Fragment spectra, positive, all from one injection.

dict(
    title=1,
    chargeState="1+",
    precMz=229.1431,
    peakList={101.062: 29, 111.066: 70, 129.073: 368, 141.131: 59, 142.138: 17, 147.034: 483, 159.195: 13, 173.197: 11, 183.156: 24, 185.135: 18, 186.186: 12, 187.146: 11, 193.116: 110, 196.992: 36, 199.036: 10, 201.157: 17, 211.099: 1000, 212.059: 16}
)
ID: The ion is C12H21O4+. A better scan would help confirm this. Much of the strong signal is not assigned to this ion. tR 478 s.

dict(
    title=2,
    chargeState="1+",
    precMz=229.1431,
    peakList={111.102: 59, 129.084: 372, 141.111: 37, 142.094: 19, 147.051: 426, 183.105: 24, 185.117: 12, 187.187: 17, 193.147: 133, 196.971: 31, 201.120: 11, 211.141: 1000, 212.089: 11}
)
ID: Ion formula probably C12H21O4+. Much of the strong signal is not assigned to this ion. tR 477 s.

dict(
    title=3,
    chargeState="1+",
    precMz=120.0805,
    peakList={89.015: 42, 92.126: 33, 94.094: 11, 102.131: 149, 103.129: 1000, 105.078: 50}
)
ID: The ion is C8H10N+. A better scan would help confirm this. Much of the strong signal is not assigned to this ion. tR 477 s.

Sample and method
Mass spectrometer: LTQ Orbitrap Velos (Thermo Scientific)
Preparation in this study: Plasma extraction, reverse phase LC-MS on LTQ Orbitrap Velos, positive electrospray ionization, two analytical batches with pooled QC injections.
Run type: pooled QC
Project: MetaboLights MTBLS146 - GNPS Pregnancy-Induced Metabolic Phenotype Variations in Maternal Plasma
